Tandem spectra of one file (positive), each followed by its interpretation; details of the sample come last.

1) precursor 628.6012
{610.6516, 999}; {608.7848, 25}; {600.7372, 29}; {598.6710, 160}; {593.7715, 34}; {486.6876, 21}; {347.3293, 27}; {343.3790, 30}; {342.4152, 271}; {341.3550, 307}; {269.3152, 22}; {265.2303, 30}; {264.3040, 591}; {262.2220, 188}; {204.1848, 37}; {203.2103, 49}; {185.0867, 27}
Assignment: The ion is C42H78NO2+. This scan alone may not settle the call. Some main peaks are unassigned, so the spectrum may be mixed. It comes off at 61.8 min.

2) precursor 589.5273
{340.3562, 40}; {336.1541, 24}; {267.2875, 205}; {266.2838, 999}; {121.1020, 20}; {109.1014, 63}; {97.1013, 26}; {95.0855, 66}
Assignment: Tentative composition C37H69N2O3+. This ion alone may not settle the call. (p = 0.53). It comes off at 62.0 min.
Fragment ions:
- 340.3562 = C22H46NO+
- 266.2838 = C18H36N+
- 109.1014 = C8H13+
- 95.0855 = C7H11+

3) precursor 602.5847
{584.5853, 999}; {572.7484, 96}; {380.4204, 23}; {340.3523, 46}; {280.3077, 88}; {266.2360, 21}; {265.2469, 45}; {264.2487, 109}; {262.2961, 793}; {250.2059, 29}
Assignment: The ion is C40H76NO2+. This scan alone may not settle the call. Some main peaks are unassigned, so the spectrum may be mixed. It comes off at 62.1 min.

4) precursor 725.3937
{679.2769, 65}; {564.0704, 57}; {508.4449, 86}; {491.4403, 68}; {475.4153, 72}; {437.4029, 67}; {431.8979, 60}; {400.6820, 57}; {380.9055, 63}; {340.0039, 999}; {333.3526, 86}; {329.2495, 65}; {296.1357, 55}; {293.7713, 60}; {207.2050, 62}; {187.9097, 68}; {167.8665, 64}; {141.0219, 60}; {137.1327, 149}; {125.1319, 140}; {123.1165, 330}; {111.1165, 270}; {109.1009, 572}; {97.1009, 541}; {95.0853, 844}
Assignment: By mass alone: 137.1327 C10H17+, 125.1319 C9H17+, 123.1165 C9H15+, 111.1165 C8H15+, 109.1009 C8H13+, 97.1009 C7H13+, 95.0853 C7H11+. It comes off at 62.2 min.

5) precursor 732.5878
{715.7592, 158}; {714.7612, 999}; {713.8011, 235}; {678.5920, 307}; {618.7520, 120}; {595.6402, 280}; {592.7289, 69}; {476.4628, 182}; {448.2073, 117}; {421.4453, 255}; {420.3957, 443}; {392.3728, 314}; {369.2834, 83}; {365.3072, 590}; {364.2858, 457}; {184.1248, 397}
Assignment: Tentative composition C41H83NO7P+. It comes off at 62.2 min.

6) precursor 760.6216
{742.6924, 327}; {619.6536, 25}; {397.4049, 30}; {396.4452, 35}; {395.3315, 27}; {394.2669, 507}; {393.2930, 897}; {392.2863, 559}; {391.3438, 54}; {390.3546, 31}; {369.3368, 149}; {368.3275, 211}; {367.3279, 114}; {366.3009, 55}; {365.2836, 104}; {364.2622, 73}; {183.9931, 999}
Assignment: Tentative composition C43H87NO7P+. This scan alone may not settle the call. It comes off at 62.3 min.

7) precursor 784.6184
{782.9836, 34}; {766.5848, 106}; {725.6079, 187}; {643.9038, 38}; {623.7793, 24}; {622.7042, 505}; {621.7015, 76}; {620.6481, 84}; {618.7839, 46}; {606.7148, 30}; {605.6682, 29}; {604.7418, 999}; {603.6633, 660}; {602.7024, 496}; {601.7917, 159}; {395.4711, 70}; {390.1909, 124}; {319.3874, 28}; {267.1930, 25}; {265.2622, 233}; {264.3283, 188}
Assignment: Tentative composition C45H87NO7P+. Some main peaks are unassigned, so the spectrum may be mixed. It comes off at 62.3 min.

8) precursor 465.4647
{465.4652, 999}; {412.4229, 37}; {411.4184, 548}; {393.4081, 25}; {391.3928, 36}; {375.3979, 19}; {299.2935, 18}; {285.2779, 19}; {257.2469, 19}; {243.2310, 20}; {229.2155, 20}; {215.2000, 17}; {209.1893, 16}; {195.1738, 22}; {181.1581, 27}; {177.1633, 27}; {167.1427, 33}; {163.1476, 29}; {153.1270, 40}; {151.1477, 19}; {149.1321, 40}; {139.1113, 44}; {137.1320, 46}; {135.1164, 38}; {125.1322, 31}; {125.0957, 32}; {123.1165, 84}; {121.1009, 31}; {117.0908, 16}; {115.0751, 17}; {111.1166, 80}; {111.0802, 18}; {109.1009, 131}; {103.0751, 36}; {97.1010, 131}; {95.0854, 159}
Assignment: Tentative composition C31H61O2+. This ion alone may not settle the call. (p = 0.62). It comes off at 62.4 min.
Fragment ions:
- 465.4652 = C31H61O2+ (precursor)
- 411.4184 = C27H55O2+ (loss of C4H6)
- 393.4081 = C27H53O+ (loss of C4H8O)
- 391.3928 = C27H51O+ (loss of C4H10O)
- 195.1738 = C13H23O+
- 181.1581 = C12H21O+
- 177.1633 = C13H21+
- 167.1427 = C11H19O+
- 163.1476 = C12H19+
- 153.1270 = C10H17O+
- 149.1321 = C11H17+
- 139.1113 = C9H15O+
- 137.1320 = C10H17+
- 135.1164 = C10H15+
- 125.1322 = C9H17+
- 125.0957 = C8H13O+
- 123.1165 = C9H15+
- 121.1009 = C9H13+
- 111.1166 = C8H15+
- 109.1009 = C8H13+
- 103.0751 = C5H11O2+
- 97.1010 = C7H13+
- 95.0854 = C7H11+

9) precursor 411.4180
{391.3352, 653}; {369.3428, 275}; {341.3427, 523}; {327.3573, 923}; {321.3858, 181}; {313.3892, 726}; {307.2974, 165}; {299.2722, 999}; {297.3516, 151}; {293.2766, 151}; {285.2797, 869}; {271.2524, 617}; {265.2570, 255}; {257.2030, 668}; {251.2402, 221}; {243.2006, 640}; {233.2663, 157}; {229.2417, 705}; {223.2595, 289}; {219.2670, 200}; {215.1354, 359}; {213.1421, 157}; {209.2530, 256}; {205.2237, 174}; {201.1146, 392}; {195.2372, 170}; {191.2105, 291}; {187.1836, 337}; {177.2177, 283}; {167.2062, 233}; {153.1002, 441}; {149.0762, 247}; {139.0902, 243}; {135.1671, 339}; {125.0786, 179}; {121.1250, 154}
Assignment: Tentative composition C27H55O2+. This scan alone may not settle the call. Some main peaks are unassigned, so the spectrum may be mixed. It comes off at 62.5 min.

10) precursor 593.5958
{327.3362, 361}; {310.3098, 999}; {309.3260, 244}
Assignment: [M+H]+ of C38H76N2O2; probably CCCCCCCCCCCCCCCCCC(=O)NCCNC(=O)CCCCCCCCCCCCCCCCC or a near isomer. Likely class: Fatty Acyls. (p = 0.75). It comes off at 62.5 min.
Fragment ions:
- 327.3362 = C20H43N2O+
- 310.3098 = C20H40NO+
- 309.3260 = C20H41N2+
Possible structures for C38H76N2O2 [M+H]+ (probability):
- CCCCCCCCCCCCCCCCCC(=O)NCCNC(=O)CCCCCCCCCCCCCCCCC: 0.75
- other: 0.25

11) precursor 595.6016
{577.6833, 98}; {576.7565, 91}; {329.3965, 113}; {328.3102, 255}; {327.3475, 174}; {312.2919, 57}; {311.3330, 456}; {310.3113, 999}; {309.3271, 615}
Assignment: Tentative composition C38H77N2O2+. What was isolated is the M+2 isotope of that ion. (p = 0.82). It comes off at 62.6 min.

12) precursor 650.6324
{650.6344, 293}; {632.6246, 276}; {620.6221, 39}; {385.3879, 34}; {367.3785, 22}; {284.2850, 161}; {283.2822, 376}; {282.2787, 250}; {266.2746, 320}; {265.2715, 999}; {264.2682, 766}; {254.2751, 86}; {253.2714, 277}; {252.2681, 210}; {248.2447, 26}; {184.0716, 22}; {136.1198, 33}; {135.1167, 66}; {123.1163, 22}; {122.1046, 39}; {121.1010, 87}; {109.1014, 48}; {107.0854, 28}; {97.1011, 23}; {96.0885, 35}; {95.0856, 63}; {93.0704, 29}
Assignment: Tentative composition C42H82NO3+. What was isolated is the M+2 isotope of that ion. It comes off at 62.8 min.

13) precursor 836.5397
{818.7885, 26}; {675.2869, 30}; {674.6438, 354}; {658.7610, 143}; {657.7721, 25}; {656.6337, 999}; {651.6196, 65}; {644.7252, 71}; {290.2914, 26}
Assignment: Tentative composition C46H79NO10P+. This scan alone may not settle the call. Some main peaks are unassigned, so the spectrum may be mixed. It comes off at 62.9 min.

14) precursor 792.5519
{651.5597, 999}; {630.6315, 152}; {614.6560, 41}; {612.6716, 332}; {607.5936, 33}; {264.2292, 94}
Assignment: The ion is C45H79NO8P+. Likely class: Glycerophospholipids. This scan alone may not settle the call. (p = 0.95). It comes off at 62.9 min.

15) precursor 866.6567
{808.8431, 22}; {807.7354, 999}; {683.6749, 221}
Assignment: Tentative composition C48H94NNaO8P+. This scan alone may not settle the call. Some main peaks are unassigned, so the spectrum may be mixed. It comes off at 63.0 min.

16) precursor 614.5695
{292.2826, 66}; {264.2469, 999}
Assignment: Tentative composition C37H76NO5+. It comes off at 63.1 min.

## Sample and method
Source: Mus musculus
MS platform: LTQ Orbitrap Velos
Strain: C57BL/6J
Time: 2 days
Material: brain cortex
Extract: MPLEx chloroform/methanol, lipid phase
Method: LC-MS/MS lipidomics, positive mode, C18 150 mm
Treatment: wild-type West Nile virus
Study: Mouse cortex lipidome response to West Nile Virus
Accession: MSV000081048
